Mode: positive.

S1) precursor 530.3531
strong (>30%): 143.1070 [C8H15O2+] 530.3530 [C24H52NO11+ precursor]
medium (5-30%): 133.0858 144.1125 177.1126 [C8H17O4+] 513.3279 [C24H49O11+ (NH3 lost)] 514.3354
weak (<5%): 89.0594 [C4H9O2+] 275.1830 528.2757
What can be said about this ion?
Tentatively CCCCCC(=O)OCCOCCOCCOCCOCCOCCOCCOCCOCCO (C24H48O11, [M+NH4]+). Likely class: Fatty Acyls. Retention 257 s.
Possible structures for C24H48O11 [M+NH4]+ (probability): CCCCCC(=O)OCCOCCOCCOCCOCCOCCOCCOCCOCCO, p=70%; something else, p=30%

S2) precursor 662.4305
strong (>30%): 143.1064 [C8H15O2+] 662.4335 [C30H64NO14+ precursor]
medium (5-30%): 89.0585 133.0860 144.1102 265.1672 329.1542 [C23H21O2+] 645.4064 [C30H61O14+ (NH3 lost)] 659.2230 659.3473
Which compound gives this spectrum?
The ion is C30H64NO14+. A better scan would help confirm this. Retention 264 s.

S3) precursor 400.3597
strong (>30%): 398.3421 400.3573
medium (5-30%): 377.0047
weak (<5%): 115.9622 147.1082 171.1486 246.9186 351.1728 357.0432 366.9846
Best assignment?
The ion is C27H46NO+. A better scan would help confirm this. Retention 271 s.

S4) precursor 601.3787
strong (>30%): 143.1069 [C8H15O2+]
medium (5-30%): 89.0582 90.0655 124.0817 155.0995 177.1121 [C8H17O4+] 177.1337 213.1499 [C12H21O3+] 289.1463 582.9302
Best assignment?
Ion formula probably C28H57O13+. A better scan would help confirm this. Retention 263 s.
Possible structures for C28H56O13 [M+H]+ (probability): CCC(C)(C)C(=O)OCCOCCOCCOCCOCCOCCOCCOCCOCCOCCOCCO, p=17%; CCCCCC(=O)OCCOCCOCCOCCOCCOCCOCCOCCOCCOCCOCCO, p=6%; something else, p=77%

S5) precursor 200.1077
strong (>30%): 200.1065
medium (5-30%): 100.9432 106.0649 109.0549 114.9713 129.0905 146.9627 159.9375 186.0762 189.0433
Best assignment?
Ion formula probably C13H14NO+. May be an in-source fragment. Retention 273 s.

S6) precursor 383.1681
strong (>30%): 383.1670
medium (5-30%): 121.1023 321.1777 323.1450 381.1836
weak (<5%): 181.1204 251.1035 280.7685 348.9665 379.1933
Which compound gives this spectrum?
Ion formula probably C17H28NaO8+. Retention 275 s.

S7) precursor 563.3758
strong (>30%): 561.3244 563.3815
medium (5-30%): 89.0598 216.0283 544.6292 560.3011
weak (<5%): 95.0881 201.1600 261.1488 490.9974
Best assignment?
Ion formula probably C27H56NaO10+. Another ion of the same compound would help confirm this. Retention 280 s.

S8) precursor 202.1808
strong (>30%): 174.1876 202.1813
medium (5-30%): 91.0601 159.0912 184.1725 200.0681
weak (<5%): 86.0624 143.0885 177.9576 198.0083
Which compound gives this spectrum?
Ion formula probably C11H24NO2+. Retention 261 s.

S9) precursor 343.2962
strong (>30%): 240.2326 [C15H30NO+]
medium (5-30%): 241.2359 343.2976 [C19H39N2O3+ precursor]
weak (<5%): 123.1186 143.0939 205.1510 232.2237 278.2202 305.0646 341.7018
What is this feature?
The ion is C19H39N2O3+. A better scan would help confirm this. Retention 280 s.

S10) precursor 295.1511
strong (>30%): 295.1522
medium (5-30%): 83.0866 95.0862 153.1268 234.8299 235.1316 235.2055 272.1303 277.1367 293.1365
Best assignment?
Ion formula probably C14H24NaO5+. A better scan would help confirm this. Retention 260 s.

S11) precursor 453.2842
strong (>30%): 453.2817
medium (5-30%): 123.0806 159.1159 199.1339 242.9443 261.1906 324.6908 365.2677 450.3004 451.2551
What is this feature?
Ion formula probably C23H42NaO7+. Another ion of the same compound would help confirm this. Retention 259 s.

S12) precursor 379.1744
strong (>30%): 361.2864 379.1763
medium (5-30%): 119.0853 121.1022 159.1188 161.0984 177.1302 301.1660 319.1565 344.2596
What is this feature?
The ion is C18H28NaO7+. A better scan would help confirm this. Retention 274 s.

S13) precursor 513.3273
strong (>30%): 143.1071 [C8H15O2+]
medium (5-30%): 89.0614 133.0871 144.1116 177.1127 [C8H17O4+] 187.1441 275.1872 [C14H27O5+] 513.3314 [C24H49O11+ precursor]
weak (<5%): 117.0852 273.1599
Best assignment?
Ion C24H49O11+, likely [M+H]+ of C24H48O11; structure open. Retention 258 s.

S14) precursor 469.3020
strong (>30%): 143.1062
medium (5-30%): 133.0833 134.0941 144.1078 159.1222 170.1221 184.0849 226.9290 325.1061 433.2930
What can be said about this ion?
The ion is C22H45O10+. A better scan would help confirm this. Retention 256 s.

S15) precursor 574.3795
strong (>30%): 143.1066 [C8H15O2+] 574.3807 [C26H56NO12+ precursor]
medium (5-30%): 89.0610 [C4H9O2+] 133.0847 178.1223 557.3514 558.3488 [C25H52NO12+ (CH4 lost)] 572.3332
weak (<5%): 177.1216 190.1066
Which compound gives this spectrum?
Ion formula probably C26H56NO12+. Retention 259 s.

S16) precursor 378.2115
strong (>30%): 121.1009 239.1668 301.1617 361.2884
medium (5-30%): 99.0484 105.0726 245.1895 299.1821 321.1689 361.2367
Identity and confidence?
Ion formula probably C17H32NO8+. A better scan would help confirm this. Some main peaks are unassigned, so the spectrum may be mixed. Retention 277 s.

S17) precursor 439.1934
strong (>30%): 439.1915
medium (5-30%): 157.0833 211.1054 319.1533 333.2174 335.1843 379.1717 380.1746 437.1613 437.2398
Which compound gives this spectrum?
Neutral losses: C2H4O2 to 379.1717. Formula: undetermined. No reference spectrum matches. Retention 259 s.

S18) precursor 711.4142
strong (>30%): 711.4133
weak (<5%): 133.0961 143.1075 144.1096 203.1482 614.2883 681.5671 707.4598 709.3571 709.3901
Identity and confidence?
Ion formula probably C32H64NaO15+. Another ion of the same compound would help confirm this. Retention 266 s.

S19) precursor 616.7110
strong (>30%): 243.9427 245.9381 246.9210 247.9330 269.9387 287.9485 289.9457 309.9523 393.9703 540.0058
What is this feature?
Likely inorganic or metal-containing ion. Retention 274 s.

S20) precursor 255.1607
strong (>30%): 195.1385 [C12H19O2+ (C2H4O2 lost)]
medium (5-30%): 108.0904 137.0933 138.0995 139.0747 149.1311 191.1447 [C13H19O+ (CH2O2 + H2O lost)] 196.1394 209.0179 239.1443
Best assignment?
The ion is C14H23O4+. A better scan would help confirm this. Retention 268 s.

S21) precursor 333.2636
strong (>30%): 81.0710 [C6H9+] 279.2337 [C18H31O2+ (3 H2O lost)]
medium (5-30%): 95.0848 113.0965 [C7H13O+] 121.1044 123.1162 149.1312 188.1394 233.2270 [C17H29+] 280.2377
Identity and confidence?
Ion C18H37O5+, likely [M+H]+ of C18H36O5; structure open. Retention 287 s.
Possible structures for C18H36O5 [M+H]+ (probability): Isophloionolic acid, O=C(O)CCCCCCCC(O)C(O)CCCCCCCCO, p=14%; 9,10,13-trihydroxystearic acid, CCCCCC(O)CCC(O)C(O)CCCCCCCC(=O)O, p=8%; 9,10,12-trihydroxyoctadecanoic acid, CCCCCCC(O)CC(O)C(O)CCCCCCCC(=O)O, p=5%; something else, p=73%

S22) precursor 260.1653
strong (>30%): 159.0684 [C10H9NO+•] 260.1649 [C16H22NO2+ precursor]
medium (5-30%): 172.0755 [C11H10NO+ (C5H12O lost)] 186.0911 [C12H12NO+ (C4H10O lost)]
weak (<5%): 173.0757 209.0676 223.8875 231.9668 237.1884 240.2697
What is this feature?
Ion C16H22NO2+, likely [M+H]+ of C16H21NO2; structure open. Retention 283 s.
Possible structures for C16H21NO2 [M+H]+ (probability): 2-(7-hydroxyheptyl)-1H-quinolin-4-one, O=c1cc(CCCCCCCO)[nH]c2ccccc12, p=34%; something else, p=66%

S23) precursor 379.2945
strong (>30%): 361.2868 [C22H37N2O2+ (H2O lost)] 379.2952 [C22H39N2O3+ precursor]
medium (5-30%): 131.0903 147.0854 175.0753 [C11H11O2+] 191.1064 245.1924 344.2584 [C22H34NO2+ (H2O + NH3 lost)] 345.2666 [C22H35NO2+•] 362.2860
Annotation?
Ion formula probably C22H39N2O3+. A better scan would help confirm this. Retention 268 s.

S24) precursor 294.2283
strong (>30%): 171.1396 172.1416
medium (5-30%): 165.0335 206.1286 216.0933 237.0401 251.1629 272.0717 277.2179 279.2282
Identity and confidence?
Ion formula probably C14H32NO5+. Another ion of the same compound would help confirm this. Some main peaks are unassigned, so the spectrum may be mixed. Retention 288 s.

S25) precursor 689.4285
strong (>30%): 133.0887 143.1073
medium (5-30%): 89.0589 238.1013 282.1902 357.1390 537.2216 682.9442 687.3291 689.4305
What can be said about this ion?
Low-mass fragments fit 143.1073 C8H15O2+. Formula: undetermined. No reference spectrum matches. Retention 265 s.

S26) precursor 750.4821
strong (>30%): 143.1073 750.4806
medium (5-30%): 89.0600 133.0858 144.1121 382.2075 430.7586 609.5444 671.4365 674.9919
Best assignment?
Low-mass fragments fit 143.1073 C8H15O2+, 89.0600 C4H9O2+. Formula: undetermined. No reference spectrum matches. Retention 267 s.

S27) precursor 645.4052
strong (>30%): 133.0863 143.1064 [C8H15O2+]
medium (5-30%): 89.0620 144.1098 145.1142 177.1114 504.9430 642.3182 643.3084 645.4103 [C30H61O14+ precursor]
Annotation?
Ion formula probably C30H61O14+. Retention 264 s.

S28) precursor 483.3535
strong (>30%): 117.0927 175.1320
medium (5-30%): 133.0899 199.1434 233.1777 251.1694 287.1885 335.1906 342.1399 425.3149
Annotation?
Ion formula probably C24H51O9+. Retention 264 s.

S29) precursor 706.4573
strong (>30%): 143.1076 [C8H15O2+] 706.4586 [C32H68NO15+ precursor]
medium (5-30%): 89.0594 [C4H9O2+] 102.0888 144.1086 275.2066 327.1216 375.1222 691.4276 704.4138
What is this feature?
Ion formula probably C32H68NO15+. A better scan would help confirm this. Retention 265 s.

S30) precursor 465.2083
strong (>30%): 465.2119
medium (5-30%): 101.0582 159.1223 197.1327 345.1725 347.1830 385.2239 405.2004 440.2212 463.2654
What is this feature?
Ion formula probably C22H34NaO9+. A better scan would help confirm this. Retention 287 s.

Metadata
Organism or sample type: Homo sapiens
MS platform: maXis
Study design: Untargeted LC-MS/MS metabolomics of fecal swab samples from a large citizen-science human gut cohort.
Material: feces
Clinical group: unhealthy (not otherwise specified)
Extract: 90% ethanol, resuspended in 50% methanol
Title: AmericanGut3K dataset
Repository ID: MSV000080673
